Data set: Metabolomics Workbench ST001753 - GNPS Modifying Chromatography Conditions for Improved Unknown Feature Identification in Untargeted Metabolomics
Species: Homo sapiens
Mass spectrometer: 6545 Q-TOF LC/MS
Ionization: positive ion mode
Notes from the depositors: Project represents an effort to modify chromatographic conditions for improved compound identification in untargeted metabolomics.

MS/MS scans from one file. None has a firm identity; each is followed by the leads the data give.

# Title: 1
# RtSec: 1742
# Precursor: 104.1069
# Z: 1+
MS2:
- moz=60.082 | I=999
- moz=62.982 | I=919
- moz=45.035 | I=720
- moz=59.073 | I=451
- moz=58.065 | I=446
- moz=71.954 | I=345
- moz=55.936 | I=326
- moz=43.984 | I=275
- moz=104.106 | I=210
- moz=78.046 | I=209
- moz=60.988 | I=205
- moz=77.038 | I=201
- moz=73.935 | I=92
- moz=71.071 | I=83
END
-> Likely Choline, C[N+](C)(C)CCO (C5H14NO, [M]+). Confidence 0.85.
Assigned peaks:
- m/z 104.106 C5H14NO+ (precursor)
- m/z 60.082 C3H10N+ protonated trimethylamine
- m/z 58.065 C3H8N+ dimethyliminium
- m/z 45.035 C2H5O+ loss of C3H9N
Chance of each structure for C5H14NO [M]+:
- Choline, C[N+](C)(C)CCO 0.85
- something else 0.15

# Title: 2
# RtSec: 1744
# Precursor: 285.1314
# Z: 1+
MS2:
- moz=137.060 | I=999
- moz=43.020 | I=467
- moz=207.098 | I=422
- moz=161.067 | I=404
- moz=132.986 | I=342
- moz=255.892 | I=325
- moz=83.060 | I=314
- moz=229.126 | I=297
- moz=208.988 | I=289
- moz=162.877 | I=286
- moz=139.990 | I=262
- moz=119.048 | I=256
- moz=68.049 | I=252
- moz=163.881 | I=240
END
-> Fragments with one fitting formula: 68.049 C4H6N+.

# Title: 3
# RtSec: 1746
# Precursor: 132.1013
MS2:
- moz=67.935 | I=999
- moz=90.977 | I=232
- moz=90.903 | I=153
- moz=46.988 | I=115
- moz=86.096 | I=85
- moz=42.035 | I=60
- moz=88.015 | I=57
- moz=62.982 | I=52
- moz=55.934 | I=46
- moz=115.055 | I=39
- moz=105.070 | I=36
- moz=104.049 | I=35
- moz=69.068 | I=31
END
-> Fragments with one fitting formula: 86.096 C5H12N+, 42.035 C2H4N+.

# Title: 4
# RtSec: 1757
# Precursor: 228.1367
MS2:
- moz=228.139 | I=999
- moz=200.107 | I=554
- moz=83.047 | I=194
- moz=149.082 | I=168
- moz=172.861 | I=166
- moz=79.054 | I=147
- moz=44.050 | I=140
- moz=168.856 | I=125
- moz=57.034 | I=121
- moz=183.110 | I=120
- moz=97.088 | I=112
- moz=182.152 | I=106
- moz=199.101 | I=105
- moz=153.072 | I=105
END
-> Fragments with one fitting formula: 79.054 C6H7+, 57.034 C3H5O+, 44.050 C2H6N+.

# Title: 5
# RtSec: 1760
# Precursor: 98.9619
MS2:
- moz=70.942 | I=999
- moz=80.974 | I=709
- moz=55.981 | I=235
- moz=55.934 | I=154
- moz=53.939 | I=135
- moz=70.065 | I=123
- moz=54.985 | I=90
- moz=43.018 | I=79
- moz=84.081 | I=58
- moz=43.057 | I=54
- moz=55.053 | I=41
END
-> Likely inorganic or metal-containing ion. Confidence 0.80.

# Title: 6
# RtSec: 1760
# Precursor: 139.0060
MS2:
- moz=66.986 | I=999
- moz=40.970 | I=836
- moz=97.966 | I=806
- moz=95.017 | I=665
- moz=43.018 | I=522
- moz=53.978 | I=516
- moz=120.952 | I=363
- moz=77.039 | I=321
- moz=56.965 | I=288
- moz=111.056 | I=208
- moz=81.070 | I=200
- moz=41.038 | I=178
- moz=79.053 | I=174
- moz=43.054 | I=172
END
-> Best ion formula, uncertain: C3H7O4S+. Some main peaks are unassigned, so the spectrum may be mixed.

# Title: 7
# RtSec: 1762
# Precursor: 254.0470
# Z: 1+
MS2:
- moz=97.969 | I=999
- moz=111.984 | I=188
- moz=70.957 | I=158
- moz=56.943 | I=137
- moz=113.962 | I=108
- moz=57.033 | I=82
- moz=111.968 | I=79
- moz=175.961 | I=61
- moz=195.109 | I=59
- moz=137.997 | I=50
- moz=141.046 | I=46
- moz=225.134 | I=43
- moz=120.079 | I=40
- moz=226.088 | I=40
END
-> Ranked ion formulas (unconfirmed): C11H12NO4S+ 0.37. Fragments with one fitting formula: 57.033 C3H5O+.

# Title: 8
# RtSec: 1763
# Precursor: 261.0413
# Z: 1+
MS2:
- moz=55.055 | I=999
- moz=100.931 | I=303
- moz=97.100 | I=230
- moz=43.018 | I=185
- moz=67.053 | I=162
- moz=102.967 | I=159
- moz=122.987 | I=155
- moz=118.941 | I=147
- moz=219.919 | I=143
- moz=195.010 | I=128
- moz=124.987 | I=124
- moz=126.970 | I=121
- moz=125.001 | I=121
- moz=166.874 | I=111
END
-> Fragments with one fitting formula: 55.055 C4H7+, 43.018 C2H3O+.

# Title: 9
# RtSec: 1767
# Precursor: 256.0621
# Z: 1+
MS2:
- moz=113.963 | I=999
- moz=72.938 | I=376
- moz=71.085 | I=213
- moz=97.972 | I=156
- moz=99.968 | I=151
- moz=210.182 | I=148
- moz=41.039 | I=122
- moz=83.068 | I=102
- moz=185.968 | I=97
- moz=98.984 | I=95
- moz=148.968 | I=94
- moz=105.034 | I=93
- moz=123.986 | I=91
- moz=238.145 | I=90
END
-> Fragments with one fitting formula: 71.085 C5H11+, 41.039 C3H5+.

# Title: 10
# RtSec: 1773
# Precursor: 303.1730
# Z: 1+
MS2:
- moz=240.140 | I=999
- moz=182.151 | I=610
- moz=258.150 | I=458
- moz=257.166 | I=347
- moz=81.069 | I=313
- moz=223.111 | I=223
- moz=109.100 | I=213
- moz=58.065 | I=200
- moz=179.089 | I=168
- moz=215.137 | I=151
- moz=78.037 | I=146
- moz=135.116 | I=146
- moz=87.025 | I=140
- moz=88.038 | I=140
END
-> Best ion formula, uncertain: C14H27N2O3S+. Confidence 0.57.
Assigned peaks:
- m/z 258.150 C13H24NO2S+ loss of CH3NO
- m/z 257.166 C13H25N2OS+ loss of CH2O2
- m/z 240.140 C13H22NOS+ loss of CH5NO2
- m/z 223.111 C8H19N2O3S+ loss of C6H8
- m/z 215.137 C10H19N2O3+ loss of C4H8S
- m/z 179.089 C11H15S+
- m/z 135.116 C10H15+
- m/z 109.100 C8H13+
- m/z 87.025 C4H7S+
- m/z 81.069 C6H9+
- m/z 78.037 C2H8NS+
- m/z 58.065 C3H8N+

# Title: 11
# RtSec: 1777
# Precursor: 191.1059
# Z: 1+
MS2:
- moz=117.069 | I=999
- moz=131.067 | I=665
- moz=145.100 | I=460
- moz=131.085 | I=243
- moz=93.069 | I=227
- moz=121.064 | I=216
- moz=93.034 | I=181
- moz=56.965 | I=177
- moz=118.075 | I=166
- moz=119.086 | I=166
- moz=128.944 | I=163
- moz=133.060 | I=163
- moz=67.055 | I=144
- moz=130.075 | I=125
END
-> Likely formula C12H14O2 ([M+H]+, ion C12H15O2+). Confidence 0.81.
Assigned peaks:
- m/z 145.100 C11H13+ loss of CH2O2
- m/z 131.085 C10H11+ loss of C2H4O2
- m/z 121.064 C8H9O+ loss of C4H6O
- m/z 119.086 C9H11+ loss of C3H4O2
- m/z 117.069 C9H9+ loss of C3H6O2
- m/z 93.069 C7H9+ loss of C5H6O2
- m/z 93.034 C6H5O+ loss of C6H10O
- m/z 67.055 C5H7+
Chance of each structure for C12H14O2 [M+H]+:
- CCC=Cc1oc(O)c2c1CCC=C2 0.13
- Ligustilide, CCCC=C1OC(=O)C2=C1CCC=C2 0.09
- CCC1CC12OC(=O)C1=C2CCC=C1 0.05
- something else 0.73

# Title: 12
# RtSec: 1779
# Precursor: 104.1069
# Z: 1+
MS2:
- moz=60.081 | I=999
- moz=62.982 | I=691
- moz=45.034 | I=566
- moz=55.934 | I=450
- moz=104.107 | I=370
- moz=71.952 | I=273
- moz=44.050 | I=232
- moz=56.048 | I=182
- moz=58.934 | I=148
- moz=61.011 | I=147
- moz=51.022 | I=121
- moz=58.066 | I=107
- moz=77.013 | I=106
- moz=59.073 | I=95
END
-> Likely Choline, C[N+](C)(C)CCO (C5H14NO, [M]+). Confidence 0.84.
Assigned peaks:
- m/z 104.107 C5H14NO+ (precursor)
- m/z 60.081 C3H10N+ protonated trimethylamine
- m/z 58.066 C3H8N+ dimethyliminium
- m/z 56.048 C3H6N+ loss of C2H8O
- m/z 45.034 C2H5O+ loss of C3H9N
- m/z 44.050 C2H6N+ loss of C3H8O
Chance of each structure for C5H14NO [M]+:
- Choline, C[N+](C)(C)CCO 0.84
- something else 0.16

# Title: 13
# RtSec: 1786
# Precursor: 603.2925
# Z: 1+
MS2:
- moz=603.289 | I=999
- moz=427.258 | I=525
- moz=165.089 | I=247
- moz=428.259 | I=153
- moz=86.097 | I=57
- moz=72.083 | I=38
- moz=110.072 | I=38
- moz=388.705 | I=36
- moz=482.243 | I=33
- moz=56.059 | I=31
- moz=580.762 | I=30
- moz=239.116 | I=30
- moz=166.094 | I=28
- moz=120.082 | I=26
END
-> Losses from the precursor: C6H8O6 to 427.258. Fragments with one fitting formula: 86.097 C5H12N+.

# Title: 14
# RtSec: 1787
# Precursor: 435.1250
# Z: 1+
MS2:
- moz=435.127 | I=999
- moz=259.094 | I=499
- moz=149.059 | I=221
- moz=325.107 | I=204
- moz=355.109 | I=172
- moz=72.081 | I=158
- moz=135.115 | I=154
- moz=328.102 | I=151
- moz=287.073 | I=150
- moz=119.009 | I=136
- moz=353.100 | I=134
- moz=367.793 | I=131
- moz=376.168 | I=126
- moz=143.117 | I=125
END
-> Losses from the precursor: C6H8O6 to 259.094. Fragments with one fitting formula: 72.081 C4H10N+.

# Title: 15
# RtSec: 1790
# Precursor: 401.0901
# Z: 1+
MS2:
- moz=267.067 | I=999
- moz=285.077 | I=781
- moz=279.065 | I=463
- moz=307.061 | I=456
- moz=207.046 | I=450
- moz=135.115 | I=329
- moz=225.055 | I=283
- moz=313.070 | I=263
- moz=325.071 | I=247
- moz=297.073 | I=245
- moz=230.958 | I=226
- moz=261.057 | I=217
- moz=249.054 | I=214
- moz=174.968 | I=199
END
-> Probably not a sample metabolite as such: iron adduct ion, FeC16H25O8+. Confidence 0.76.
